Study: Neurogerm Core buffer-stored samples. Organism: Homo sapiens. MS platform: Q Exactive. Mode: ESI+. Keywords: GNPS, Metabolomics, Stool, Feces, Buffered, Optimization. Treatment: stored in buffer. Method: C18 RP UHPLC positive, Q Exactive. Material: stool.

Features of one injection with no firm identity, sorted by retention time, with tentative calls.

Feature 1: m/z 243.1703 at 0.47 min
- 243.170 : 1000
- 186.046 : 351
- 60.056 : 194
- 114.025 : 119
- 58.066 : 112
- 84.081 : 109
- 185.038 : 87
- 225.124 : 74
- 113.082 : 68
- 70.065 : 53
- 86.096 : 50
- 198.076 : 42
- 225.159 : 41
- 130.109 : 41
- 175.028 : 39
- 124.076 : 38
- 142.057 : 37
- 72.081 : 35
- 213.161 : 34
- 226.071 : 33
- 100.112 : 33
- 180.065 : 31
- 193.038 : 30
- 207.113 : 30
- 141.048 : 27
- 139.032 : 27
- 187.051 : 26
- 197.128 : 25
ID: Best ion formula, uncertain: C12H23N2O3+. The call may need more than this one scan.

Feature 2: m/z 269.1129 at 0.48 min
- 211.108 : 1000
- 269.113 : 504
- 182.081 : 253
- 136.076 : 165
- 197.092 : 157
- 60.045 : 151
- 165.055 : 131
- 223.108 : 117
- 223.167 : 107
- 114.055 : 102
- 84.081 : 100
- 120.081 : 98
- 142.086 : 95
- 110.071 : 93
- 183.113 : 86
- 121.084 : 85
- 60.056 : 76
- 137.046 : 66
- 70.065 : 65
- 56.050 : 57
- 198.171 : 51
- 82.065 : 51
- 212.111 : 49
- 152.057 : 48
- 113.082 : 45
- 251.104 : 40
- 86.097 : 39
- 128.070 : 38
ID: [M+H]+ of C12H16N2O5; a weak lead is Ser-Tyr, NC(CO)C(=O)NC(Cc1ccc(O)cc1)C(=O)O or something close to it. Likely class: Carboxylic acids and derivatives. A better scan would help confirm this. Estimated probability 0.58.
Fragment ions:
56.050 C3H6N+
60.045 C2H6NO+
70.065 C4H8N+
82.065 C5H8N+
84.081 C5H10N+
114.055 C5H8NO2+
120.081 C8H10N+
136.076 C8H10NO+
142.086 C7H12NO2+
165.055 C9H9O3+
182.081 C9H12NO3+ (loss of C3H5NO2)
183.113 C9H15N2O2+ (loss of C3H2O3)
197.092 C9H13N2O3+ (loss of C3H4O2)
211.108 C10H15N2O3+ (loss of C2H2O2)
223.108 C11H15N2O3+ (loss of CH2O2)
269.113 precursor
Structure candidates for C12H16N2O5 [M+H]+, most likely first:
Ser-Tyr, NC(CO)C(=O)NC(Cc1ccc(O)cc1)C(=O)O: 0.58
other: 0.42

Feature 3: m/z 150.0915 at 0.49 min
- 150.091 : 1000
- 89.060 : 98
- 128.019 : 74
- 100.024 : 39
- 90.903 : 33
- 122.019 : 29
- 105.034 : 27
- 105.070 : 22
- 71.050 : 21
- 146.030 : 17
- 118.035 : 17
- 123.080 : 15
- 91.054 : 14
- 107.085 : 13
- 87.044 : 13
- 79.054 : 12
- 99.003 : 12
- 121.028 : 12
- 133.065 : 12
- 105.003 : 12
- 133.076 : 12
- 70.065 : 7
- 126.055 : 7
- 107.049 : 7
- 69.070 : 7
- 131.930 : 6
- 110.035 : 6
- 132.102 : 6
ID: Best ion formula, uncertain: C9H12NO+.

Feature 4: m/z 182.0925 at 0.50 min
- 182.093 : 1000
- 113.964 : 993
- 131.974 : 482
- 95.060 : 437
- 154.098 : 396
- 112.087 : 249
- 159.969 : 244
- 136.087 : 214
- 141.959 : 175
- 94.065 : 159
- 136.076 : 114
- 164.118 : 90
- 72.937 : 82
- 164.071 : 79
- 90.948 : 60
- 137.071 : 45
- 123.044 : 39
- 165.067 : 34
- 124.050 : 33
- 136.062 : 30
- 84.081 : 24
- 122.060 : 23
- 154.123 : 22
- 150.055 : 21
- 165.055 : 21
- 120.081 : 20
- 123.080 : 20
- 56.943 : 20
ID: Best ion formula, uncertain: C8H12N3O2+. This ion alone may not settle the call.

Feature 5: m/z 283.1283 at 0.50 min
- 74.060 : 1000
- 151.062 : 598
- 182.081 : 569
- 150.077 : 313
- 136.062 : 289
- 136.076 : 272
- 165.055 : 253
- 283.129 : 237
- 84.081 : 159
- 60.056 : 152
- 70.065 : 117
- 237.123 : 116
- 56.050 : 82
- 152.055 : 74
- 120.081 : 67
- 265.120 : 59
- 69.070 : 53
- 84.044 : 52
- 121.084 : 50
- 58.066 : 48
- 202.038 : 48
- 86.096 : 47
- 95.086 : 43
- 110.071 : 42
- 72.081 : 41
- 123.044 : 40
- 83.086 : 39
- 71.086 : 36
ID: [M+H]+ of C13H18N2O5; a weak lead is Thr-Tyr, CC(O)C(N)C(=O)NC(Cc1ccc(O)cc1)C(=O)O or something close to it. Likely class: Carboxylic acids and derivatives. Estimated probability 0.57.
Fragment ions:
56.050 C3H6N+
58.066 C3H8N+
69.070 C5H9+
70.065 C4H8N+
72.081 C4H10N+
74.060 C3H8NO+
84.044 C4H6NO+
84.081 C5H10N+
86.096 C5H12N+
95.086 C7H11+
120.081 C8H10N+
136.076 C8H10NO+
152.055 C4H10NO5+
165.055 C9H9O3+
182.081 C9H12NO3+
237.123 C12H17N2O3+ (loss of CH2O2)
283.129 precursor
Structure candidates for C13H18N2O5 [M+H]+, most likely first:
Thr-Tyr, CC(O)C(N)C(=O)NC(Cc1ccc(O)cc1)C(=O)O: 0.57
other: 0.43

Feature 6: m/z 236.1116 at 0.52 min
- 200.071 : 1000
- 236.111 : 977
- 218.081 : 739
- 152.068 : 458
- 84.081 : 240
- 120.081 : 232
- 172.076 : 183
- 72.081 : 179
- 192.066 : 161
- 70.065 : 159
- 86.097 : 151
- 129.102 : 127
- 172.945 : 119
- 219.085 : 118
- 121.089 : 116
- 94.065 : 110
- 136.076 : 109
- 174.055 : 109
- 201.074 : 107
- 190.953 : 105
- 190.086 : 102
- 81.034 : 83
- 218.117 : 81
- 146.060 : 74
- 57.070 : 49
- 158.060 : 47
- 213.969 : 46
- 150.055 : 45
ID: By mass alone: 136.076 C8H10NO+, 129.102 C6H13N2O+, 120.081 C8H10N+, 94.065 C6H8N+, 86.097 C5H12N+, 84.081 C5H10N+, 81.034 C5H5O+, 72.081 C4H10N+, 70.065 C4H8N+. Commonly read as 120.081 (phenylalanine immonium), 86.097 (leucine or isoleucine immonium), 84.081 (lysine or pipecolate immonium), though other structures fit.

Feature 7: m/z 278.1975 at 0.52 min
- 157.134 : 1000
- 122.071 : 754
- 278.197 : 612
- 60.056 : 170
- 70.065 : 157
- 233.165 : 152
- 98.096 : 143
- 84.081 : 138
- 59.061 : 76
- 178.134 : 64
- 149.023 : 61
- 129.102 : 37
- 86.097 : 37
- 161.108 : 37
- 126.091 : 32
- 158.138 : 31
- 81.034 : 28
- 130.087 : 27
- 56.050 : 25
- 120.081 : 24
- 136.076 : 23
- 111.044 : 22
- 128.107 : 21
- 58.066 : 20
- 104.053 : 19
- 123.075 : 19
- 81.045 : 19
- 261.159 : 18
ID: Formula candidates: C14H24N5O+ 0.28. By mass alone: 157.134 C8H17N2O+, 122.071 C6H8N3+, 98.096 C6H12N+, 84.081 C5H10N+, 70.065 C4H8N+, 59.061 C2H7N2+. Commonly read as 70.065 (proline immonium), though other structures fit.

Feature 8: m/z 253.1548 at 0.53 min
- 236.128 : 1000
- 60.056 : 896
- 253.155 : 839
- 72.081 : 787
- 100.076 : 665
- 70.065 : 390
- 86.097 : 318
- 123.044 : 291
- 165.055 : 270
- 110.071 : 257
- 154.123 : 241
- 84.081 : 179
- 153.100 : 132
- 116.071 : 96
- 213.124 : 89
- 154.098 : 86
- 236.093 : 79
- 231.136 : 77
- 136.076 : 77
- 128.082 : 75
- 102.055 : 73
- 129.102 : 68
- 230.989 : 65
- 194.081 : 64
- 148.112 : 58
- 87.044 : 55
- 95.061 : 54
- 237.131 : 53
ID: [M+H]+ of C13H20N2O3; best candidate, uncertain: N-(4-aminobutyl)-3-(3,4-dihydroxyphenyl)propanimidic acid, NCCCCNC(=O)CCc1ccc(O)c(O)c1. A better scan would help confirm this. Estimated probability 0.55.
Fragment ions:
70.065 C4H8N+
72.081 C4H10N+
84.081 C5H10N+
86.097 C5H12N+
87.044 C4H7O2+
95.061 C5H7N2+
100.076 C5H10NO+
102.055 C4H8NO2+
116.071 C5H10NO2+
123.044 C7H7O2+
129.102 C6H13N2O+
136.076 C8H10NO+
148.112 C10H14N+
154.123 C9H16NO+ (loss of C4H5NO2)
165.055 C9H9O3+ (loss of C4H12N2)
194.081 C10H12NO3+ (loss of C3H9N)
213.124 C10H17N2O3+ (loss of C3H4)
236.128 C13H18NO3+ (loss of NH3)
253.155 precursor
Structure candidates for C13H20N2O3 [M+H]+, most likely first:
N-(4-aminobutyl)-3-(3,4-dihydroxyphenyl)propanimidic acid, NCCCCNC(=O)CCc1ccc(O)c(O)c1: 0.55
other: 0.45

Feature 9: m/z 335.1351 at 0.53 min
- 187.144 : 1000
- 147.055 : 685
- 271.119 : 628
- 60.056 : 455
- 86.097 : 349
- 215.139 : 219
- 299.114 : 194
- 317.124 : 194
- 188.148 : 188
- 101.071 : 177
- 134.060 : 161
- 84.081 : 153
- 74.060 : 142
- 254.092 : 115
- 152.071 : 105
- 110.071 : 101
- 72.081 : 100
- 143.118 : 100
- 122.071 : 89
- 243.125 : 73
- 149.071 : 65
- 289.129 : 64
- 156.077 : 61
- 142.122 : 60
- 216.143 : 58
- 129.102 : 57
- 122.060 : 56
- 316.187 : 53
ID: Best ion formula, uncertain: C15H19N4O5+. Estimated probability 0.70.
Fragment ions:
72.081 C4H10N+
74.060 C3H8NO+
84.081 C5H10N+
86.097 C5H12N+
101.071 C4H9N2O+
110.071 C5H8N3+
122.060 C7H8NO+
122.071 C6H8N3+
129.102 C6H13N2O+
134.060 C8H8NO+
143.118 C7H15N2O+
147.055 C8H7N2O+
149.071 C8H9N2O+
152.071 C8H10NO2+
156.077 C6H10N3O2+
243.125 C13H15N4O+ (loss of C2H4O4)
254.092 C14H12N3O2+ (loss of CH7NO3)
271.119 C14H15N4O2+ (loss of CH2O2 + H2O)
289.129 C14H17N4O3+ (loss of CH2O2)
299.114 C15H15N4O3+ (loss of 2 H2O)
317.124 C15H17N4O4+ (loss of H2O)

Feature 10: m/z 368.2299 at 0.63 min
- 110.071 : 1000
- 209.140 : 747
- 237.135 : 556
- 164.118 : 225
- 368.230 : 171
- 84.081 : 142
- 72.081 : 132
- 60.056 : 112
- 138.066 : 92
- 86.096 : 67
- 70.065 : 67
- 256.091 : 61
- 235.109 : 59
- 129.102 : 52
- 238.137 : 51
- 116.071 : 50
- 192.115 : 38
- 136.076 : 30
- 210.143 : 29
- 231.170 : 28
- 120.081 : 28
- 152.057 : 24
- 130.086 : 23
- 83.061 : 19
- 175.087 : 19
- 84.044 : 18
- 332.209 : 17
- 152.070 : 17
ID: Likely formula C17H29N5O4 ([M+H]+, ion C17H30N5O4+). Estimated probability 0.98.
Fragment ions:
70.065 C4H8N+
72.081 C4H10N+
84.081 C5H10N+
86.096 C5H12N+
110.071 C5H8N3+
116.071 C5H10NO2+
129.102 C6H13N2O+
138.066 C6H8N3O+
164.118 C9H14N3+
209.140 C10H17N4O+
235.109 C12H15N2O3+
237.135 C11H17N4O2+
368.230 precursor
Structure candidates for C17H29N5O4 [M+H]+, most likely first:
CCC(C)C(NC(=O)C(NC(=O)C(N)Cc1cnc[nH]1)C(C)C)C(=O)O: 0.17
CC(C)CC(NC(=O)C(NC(=O)C(N)Cc1cnc[nH]1)C(C)C)C(=O)O: 0.06
other: 0.77

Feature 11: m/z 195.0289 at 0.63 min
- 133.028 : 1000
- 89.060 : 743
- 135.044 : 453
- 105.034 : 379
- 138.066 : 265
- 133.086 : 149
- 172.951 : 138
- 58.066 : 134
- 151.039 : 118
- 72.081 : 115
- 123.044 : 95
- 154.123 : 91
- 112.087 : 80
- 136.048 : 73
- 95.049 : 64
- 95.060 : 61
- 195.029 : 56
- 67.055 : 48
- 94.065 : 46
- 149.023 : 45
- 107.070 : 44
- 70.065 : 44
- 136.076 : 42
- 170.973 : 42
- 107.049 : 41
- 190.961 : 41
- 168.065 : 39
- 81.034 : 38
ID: Mass differences fit CO2 to 151.039. By mass alone: 123.044 C7H7O2+.

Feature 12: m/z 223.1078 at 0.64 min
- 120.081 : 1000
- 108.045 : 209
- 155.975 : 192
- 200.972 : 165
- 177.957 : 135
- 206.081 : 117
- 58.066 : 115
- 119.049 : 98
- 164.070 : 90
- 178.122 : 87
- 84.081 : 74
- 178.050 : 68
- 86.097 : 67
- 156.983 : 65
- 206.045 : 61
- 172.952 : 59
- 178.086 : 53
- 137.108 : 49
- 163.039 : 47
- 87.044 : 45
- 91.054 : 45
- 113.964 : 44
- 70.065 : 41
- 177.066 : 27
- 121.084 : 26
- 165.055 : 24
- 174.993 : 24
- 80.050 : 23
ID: Likely formula C11H14N2O3 ([M+H]+, ion C11H15N2O3+). Estimated probability 0.84.
Fragment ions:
58.066 C3H8N+
70.065 C4H8N+
84.081 C5H10N+
86.097 C5H12N+
87.044 C4H7O2+
91.054 C7H7+
108.045 C6H6NO+
119.049 C8H7O+
120.081 C8H10N+
137.108 C8H13N2+ (loss of C3H2O3)
163.039 C9H7O3+ (loss of C2H8N2)
164.070 C9H10NO2+ (loss of C2H5NO)
178.050 C9H8NO3+ (loss of C2H7N)
178.086 C10H12NO2+ (loss of CH3NO)
206.081 C11H12NO3+ (loss of NH3)
Structure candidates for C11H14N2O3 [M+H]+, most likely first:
Glycyl-phenylalanine, NCC(=O)NC(Cc1ccccc1)C(=O)O: 0.10
other: 0.90

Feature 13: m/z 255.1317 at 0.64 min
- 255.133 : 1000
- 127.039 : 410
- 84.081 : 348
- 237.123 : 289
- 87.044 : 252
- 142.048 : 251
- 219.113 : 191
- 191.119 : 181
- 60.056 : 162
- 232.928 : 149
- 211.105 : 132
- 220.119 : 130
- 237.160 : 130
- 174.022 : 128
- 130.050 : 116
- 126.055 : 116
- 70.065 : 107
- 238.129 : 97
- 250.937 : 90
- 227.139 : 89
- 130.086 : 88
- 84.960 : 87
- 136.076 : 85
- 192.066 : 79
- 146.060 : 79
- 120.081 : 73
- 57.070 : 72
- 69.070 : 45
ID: Likely formula C10H20N2O4 ([M+Na]+, ion C10H20N2NaO4+). Likely class: Carboxylic acids and derivatives. This ion alone may not settle the call. Estimated probability 0.82.
Fragment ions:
57.070 C4H9+
69.070 C5H9+
70.065 C4H8N+
84.081 C5H10N+
87.044 C4H7O2+
120.081 C8H10N+
126.055 C6H8NO2+
127.039 C6H7O3+
130.050 C5H8NO3+
130.086 C6H12NO2+
136.076 C8H10NO+
142.048 C4H9NNaO3+
146.060 C9H8NO+
211.105 C8H16N2NaO3+ (loss of C2H4O)
255.133 precursor

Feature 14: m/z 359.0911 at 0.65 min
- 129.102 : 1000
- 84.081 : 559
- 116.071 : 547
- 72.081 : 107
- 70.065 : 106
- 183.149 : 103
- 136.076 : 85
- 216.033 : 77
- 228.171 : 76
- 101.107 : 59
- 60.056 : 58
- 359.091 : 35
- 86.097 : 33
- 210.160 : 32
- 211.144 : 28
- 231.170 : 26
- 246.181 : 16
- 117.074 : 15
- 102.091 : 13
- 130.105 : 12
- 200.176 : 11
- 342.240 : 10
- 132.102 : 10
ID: Formula candidates: C14H19N2O7S+ 0.29. By mass alone: 136.076 C8H10NO+, 129.102 C6H13N2O+, 116.071 C5H10NO2+, 101.107 C5H13N2+, 84.081 C5H10N+, 72.081 C4H10N+, 70.065 C4H8N+. Commonly read as 84.081 (lysine or pipecolate immonium), though other structures fit.

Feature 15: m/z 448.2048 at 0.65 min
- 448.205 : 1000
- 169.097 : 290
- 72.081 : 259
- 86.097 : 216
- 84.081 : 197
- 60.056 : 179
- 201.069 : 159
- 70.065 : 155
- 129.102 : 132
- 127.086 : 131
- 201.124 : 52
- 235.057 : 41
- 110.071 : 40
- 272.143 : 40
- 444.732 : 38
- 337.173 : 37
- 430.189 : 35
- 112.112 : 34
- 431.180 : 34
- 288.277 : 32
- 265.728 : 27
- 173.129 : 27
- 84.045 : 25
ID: Formula candidates: C26H30N3O2S+ 0.49. Mass differences fit NH3 to 431.180. By mass alone: 129.102 C6H13N2O+, 127.086 C6H11N2O+, 112.112 C7H14N+, 110.071 C5H8N3+, 86.097 C5H12N+, 84.081 C5H10N+, 84.045 C4H6NO+, 72.081 C4H10N+, 70.065 C4H8N+. Commonly read as 86.097 (leucine or isoleucine immonium), 84.081 (lysine or pipecolate immonium), 70.065 (proline immonium), though other structures fit.

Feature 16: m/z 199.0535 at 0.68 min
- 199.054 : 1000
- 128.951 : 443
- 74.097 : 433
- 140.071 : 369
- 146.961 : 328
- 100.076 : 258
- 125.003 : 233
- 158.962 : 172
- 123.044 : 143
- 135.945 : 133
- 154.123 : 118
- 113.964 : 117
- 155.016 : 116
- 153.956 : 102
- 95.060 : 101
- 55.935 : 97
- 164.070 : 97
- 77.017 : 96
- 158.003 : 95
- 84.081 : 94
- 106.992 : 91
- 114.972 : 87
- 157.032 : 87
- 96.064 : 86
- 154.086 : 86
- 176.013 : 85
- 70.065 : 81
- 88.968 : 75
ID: By mass alone: 140.071 C7H10NO2+, 123.044 C7H7O2+, 100.076 C5H10NO+, 95.060 C5H7N2+, 84.081 C5H10N+, 70.065 C4H8N+. Commonly read as 84.081 (lysine or pipecolate immonium), 70.065 (proline immonium), though other structures fit.

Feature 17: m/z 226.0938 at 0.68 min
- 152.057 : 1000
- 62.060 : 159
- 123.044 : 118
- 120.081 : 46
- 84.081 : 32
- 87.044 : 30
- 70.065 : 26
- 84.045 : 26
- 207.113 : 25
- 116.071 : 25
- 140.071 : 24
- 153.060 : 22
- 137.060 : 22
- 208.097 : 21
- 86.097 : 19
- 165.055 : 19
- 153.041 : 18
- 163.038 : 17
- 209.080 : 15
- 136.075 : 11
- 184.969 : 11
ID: [M+H]+ of C8H11N5O3; best candidate, uncertain: Acyclovir, Nc1nc(O)c2ncn(COCCO)c2n1. Likely class: Imidazopyrimidines. Estimated probability 0.64.
Fragment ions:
62.060 C2H8NO+
152.057 C5H6N5O+ (loss of C3H6O2)
Structure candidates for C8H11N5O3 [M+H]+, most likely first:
Acyclovir, Nc1nc(O)c2ncn(COCCO)c2n1: 0.64
2-amino-7-(2-hydroxyethoxymethyl)-1H-purin-6-one, Nc1nc2ncn(COCCO)c2c(=O)[nH]1: 0.10
2-amino-1-(2-hydroxyethoxymethyl)-7H-purin-6-one, Nc1nc2nc[nH]c2c(=O)n1COCCO: 0.03
other: 0.23

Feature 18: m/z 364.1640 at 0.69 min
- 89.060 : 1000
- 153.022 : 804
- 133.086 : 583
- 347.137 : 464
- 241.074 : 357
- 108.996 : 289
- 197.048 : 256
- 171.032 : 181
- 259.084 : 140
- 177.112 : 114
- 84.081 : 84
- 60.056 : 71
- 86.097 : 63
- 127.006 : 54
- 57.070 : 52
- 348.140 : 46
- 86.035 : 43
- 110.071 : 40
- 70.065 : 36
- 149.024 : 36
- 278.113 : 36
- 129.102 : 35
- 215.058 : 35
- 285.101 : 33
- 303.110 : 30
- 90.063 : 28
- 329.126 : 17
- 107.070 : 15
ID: Mass differences fit NH3 to 347.137. By mass alone: 133.086 C6H13O3+, 89.060 C4H9O2+, 86.097 C5H12N+, 84.081 C5H10N+, 57.070 C4H9+. Commonly read as 133.086 (polyethylene glycol unit), 89.060 (polyethylene glycol unit), though other structures fit.

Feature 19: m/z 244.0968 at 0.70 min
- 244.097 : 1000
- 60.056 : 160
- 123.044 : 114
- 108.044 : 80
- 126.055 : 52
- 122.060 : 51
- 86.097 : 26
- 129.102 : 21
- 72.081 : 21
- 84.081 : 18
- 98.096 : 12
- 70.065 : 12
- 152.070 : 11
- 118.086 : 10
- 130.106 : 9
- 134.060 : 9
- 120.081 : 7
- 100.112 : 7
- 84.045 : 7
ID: Likely formula C14H13NO3 ([M+H]+, ion C14H14NO3+). A better scan would help confirm this. Estimated probability 0.71.
Fragment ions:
70.065 C4H8N+
84.045 C4H6NO+
108.044 C6H6NO+
120.081 C8H10N+
122.060 C7H8NO+
123.044 C7H7O2+
126.055 C6H8NO2+
134.060 C8H8NO+
152.070 C8H10NO2+ (loss of C6H4O)
244.097 precursor
